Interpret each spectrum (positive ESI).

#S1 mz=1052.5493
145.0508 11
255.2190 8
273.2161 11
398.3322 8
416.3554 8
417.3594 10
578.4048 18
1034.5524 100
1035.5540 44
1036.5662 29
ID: Likely CC1CCC2(NC1)OC1CC3C4CCC5CC(OC6OC(CO)C(OC7OC(CO)C(O)C(OC8OC(O)C(O)C(O)C8O)C7OCC(O)C(O)C(O)C(O)CO)C(O)C6O)CCC5(C)C4CCC3(C)C1C2C or a close isomer (C50H85NO22, [M+H]+). Likely class: Steroids and steroid derivatives. RT 124 s.
Peak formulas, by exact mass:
  m/z 145.0508 C6H9O4+
  m/z 416.3554 C27H46NO2+
  m/z 417.3594 C24H49O5+
  m/z 1034.5524 C50H84NO21+ loss of H2O
Candidates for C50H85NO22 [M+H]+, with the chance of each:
  CC1CCC2(NC1)OC1CC3C4CCC5CC(OC6OC(CO)C(OC7OC(CO)C(O)C(OC8OC(O)C(O)C(O)C8O)C7OCC(O)C(O)C(O)C(O)CO)C(O)C6O)CCC5(C)C4CCC3(C)C1C2C: 25%
  CC(CN)CCC1(O)OC2CC3C4CCC5CC(OC6OC(CO)C(OC7OC(CO)C(O)C(OC8OCC(O)C(O)C8O)C7OC7OC(CO)C(O)C(O)C7O)C(O)C6O)CCC5(C)C4CCC3(C)C2C1C: 4%
  other: 71%

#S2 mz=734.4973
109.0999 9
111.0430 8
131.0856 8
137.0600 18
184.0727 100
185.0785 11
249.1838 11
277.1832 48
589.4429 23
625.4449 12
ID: Likely the lipid PS 32:1 (C38H72NO10P, [M+H]+). RT 692 s.
Peak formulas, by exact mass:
  m/z 109.0999 C8H13+
  m/z 111.0430 C6H7O2+
  m/z 131.0856 C10H11+
  m/z 137.0600 C8H9O2+
  m/z 184.0727 C5H15NO4P+
  m/z 249.1838 C16H25O2+
  m/z 625.4449 C32H66O9P+ loss of C6H7NO

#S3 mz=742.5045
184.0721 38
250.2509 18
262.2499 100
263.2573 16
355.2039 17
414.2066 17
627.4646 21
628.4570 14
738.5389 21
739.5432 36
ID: Best ion formula, uncertain: C40H73NO9P+. Another ion of the same compound would help confirm this. RT 746 s.
Peak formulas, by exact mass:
  m/z 184.0721 C5H15NO4P+
  m/z 250.2509 C17H32N+
  m/z 262.2499 C18H32N+
  m/z 414.2066 C20H33NO6P+

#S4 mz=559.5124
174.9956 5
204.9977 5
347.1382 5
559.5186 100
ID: Best ion formula, uncertain: C34H68N2NaO2+. Another ion of the same compound would help confirm this. RT 982 s.

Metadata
Source: Homo sapiens and Solanum lycopersicum mixture
MS platform: maXis
Sample: extract: 70/30 methanol/water, SPE Oasis HLB; serum percent: 25; material: mixture of human serum (NIST SRM 1950), human fecal extracts and tomato seedling extract
Data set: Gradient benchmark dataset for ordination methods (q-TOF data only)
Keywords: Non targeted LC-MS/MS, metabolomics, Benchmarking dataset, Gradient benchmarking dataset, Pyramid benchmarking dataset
